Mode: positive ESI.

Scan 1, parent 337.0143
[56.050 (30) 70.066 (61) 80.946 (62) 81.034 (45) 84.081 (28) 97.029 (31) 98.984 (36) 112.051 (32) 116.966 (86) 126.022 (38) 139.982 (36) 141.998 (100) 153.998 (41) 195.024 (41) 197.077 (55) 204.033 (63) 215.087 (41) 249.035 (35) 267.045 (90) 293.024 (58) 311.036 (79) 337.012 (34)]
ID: By mass alone: 112.051 C4H6N3O+, 97.029 C5H5O2+, 84.081 C5H10N+, 81.034 C5H5O+, 70.066 C4H8N+, 56.050 C3H6N+. Commonly read as 84.081 (lysine or pipecolate immonium), 70.066 (proline immonium), though other structures fit. No formula scored well. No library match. Retention 0.6 min.

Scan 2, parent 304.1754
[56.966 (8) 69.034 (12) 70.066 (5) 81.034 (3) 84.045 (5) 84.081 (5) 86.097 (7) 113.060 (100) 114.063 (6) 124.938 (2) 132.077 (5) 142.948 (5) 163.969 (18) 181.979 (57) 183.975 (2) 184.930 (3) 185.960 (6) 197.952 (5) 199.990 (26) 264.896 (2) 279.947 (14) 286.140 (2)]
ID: [M+NH4]+ of C14H22O6; best candidate, uncertain: C=C(C)C(=O)OCCOCCOCCOC(=O)C(=C)C. Some main peaks are unassigned, so the spectrum may be mixed. Retention 0.7 min.

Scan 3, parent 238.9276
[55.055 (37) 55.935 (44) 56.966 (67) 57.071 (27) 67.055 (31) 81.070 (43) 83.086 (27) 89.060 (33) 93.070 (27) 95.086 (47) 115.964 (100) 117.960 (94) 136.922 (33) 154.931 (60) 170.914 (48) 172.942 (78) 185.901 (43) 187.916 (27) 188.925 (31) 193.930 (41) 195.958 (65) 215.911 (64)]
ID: Reads as inorganic or metal-containing ion. Estimated probability 0.80. Retention 0.7 min.

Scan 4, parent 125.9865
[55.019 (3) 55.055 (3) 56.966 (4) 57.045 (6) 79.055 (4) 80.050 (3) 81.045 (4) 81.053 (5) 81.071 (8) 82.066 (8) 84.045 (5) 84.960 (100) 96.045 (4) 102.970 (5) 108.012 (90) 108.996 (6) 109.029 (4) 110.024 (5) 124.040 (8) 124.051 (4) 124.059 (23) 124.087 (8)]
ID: No formula scored well. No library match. Retention 0.7 min.

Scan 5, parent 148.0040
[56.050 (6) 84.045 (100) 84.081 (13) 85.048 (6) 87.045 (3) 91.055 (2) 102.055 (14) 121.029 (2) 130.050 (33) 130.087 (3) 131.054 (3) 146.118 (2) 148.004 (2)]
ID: Best ion formula, uncertain: C2H7NNaO3S+. This spectrum alone may not be enough to confirm it. Some main peaks are unassigned, so the spectrum may be mixed. Retention 0.7 min.

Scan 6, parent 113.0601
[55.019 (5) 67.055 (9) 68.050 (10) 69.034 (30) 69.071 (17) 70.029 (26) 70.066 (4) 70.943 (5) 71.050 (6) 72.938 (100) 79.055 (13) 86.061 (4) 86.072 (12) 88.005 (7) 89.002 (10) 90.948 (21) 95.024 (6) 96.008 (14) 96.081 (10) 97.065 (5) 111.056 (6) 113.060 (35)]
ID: Composition C6H9O2+; not identified further. Possibly formed in the source. Retention 0.7 min.

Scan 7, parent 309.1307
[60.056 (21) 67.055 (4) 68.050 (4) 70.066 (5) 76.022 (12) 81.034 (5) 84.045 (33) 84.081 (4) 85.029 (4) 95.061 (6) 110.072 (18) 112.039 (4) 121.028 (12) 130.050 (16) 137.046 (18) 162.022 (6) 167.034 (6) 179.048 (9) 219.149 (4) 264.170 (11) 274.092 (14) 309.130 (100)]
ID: By mass alone: 130.050 C5H8NO3+, 112.039 C5H6NO2+, 110.072 C5H8N3+, 95.061 C5H7N2+, 85.029 C4H5O2+, 84.081 C5H10N+, 84.045 C4H6NO+, 81.034 C5H5O+, 70.066 C4H8N+, 68.050 C4H6N+, 67.055 C5H7+. Commonly read as 110.072 (histidine immonium), 84.045 (glutamate or glutamine fragment), though other structures fit. Formula candidates: C12H17N6O4+ (83% of fragment height). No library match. Retention 0.8 min.

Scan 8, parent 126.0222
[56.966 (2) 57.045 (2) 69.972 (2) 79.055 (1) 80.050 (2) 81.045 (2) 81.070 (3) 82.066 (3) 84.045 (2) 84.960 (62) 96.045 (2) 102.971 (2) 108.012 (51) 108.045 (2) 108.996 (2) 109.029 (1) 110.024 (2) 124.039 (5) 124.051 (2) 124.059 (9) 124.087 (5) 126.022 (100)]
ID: Composition C2H8NO3S+; not identified further. Retention 0.8 min.

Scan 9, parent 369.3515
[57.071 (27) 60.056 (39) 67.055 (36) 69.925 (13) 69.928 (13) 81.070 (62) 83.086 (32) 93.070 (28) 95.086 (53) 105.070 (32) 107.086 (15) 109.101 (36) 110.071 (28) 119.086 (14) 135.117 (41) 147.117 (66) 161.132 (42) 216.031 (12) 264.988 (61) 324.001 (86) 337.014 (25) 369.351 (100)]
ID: By mass alone: 147.117 C11H15+, 135.117 C10H15+, 119.086 C9H11+, 110.071 C5H8N3+, 109.101 C8H13+, 107.086 C8H11+, 105.070 C8H9+, 95.086 C7H11+, 93.070 C7H9+, 83.086 C6H11+, 81.070 C6H9+, 67.055 C5H7+, 57.071 C4H9+. Commonly read as 110.071 (histidine immonium), though other structures fit. No formula scored well. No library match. Retention 0.8 min.

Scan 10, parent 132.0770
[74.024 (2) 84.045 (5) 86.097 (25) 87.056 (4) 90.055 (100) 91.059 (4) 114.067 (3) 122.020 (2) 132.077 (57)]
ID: Likely Creatine, CN(CC(=O)O)C(=N)N (C4H9N3O2, [M+H]+). Estimated probability 0.89. Retention 0.8 min.
Ranked candidates for C4H9N3O2 [M+H]+: Creatine, CN(CC(=O)O)C(=N)N: 0.89; something else: 0.11
Assigned peaks: 90.055: C3H8NO2+ (CH2N2 lost); 132.077: precursor

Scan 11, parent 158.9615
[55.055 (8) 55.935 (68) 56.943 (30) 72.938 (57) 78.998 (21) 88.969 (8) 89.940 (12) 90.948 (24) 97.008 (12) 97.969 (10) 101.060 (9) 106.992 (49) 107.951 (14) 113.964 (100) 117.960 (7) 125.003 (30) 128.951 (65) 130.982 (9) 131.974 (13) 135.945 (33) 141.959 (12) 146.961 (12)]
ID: Reads as inorganic or metal-containing ion. Estimated probability 0.80. Retention 0.8 min.

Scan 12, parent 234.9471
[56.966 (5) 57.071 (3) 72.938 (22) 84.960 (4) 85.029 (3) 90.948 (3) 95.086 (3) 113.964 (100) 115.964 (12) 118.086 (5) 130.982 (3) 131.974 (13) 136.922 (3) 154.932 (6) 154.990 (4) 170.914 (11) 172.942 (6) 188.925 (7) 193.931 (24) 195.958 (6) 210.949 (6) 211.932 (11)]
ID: Reads as inorganic or metal-containing ion. Estimated probability 0.80. Retention 0.8 min.

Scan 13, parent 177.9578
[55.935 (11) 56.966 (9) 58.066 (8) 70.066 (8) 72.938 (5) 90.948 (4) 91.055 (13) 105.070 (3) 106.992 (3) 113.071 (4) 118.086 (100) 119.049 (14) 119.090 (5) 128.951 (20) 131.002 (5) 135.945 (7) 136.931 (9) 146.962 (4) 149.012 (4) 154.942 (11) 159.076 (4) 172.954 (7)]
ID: No formula scored well. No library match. Retention 0.8 min.

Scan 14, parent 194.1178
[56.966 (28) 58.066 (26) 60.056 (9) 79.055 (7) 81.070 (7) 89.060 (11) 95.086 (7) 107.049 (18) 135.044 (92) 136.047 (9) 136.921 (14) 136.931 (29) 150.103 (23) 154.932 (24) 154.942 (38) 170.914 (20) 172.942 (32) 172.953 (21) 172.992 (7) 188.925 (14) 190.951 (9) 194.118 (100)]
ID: Likely formula C11H15NO2 ([M+H]+, ion C11H16NO2+). Retention 0.8 min.

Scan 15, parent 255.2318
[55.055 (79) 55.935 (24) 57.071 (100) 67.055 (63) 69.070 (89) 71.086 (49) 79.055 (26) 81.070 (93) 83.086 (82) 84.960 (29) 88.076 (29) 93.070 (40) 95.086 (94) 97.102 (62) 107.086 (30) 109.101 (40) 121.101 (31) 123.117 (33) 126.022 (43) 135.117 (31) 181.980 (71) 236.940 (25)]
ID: By mass alone: 123.117 C9H15+, 109.101 C8H13+, 97.102 C7H13+, 95.086 C7H11+, 83.086 C6H11+, 81.070 C6H9+, 71.086 C5H11+, 69.070 C5H9+, 67.055 C5H7+, 57.071 C4H9+, 55.055 C4H7+. No formula scored well. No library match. Retention 0.8 min.

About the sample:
Species: Mus musculus
Mass spectrometer: Q Exactive
Method: C8 column, positive mode, Q Exactive
Material: heart slices
Latitude and longitude as deposited: 35.19 N, 97.44 W
Extract: methanol-water (1:1)
Dataset: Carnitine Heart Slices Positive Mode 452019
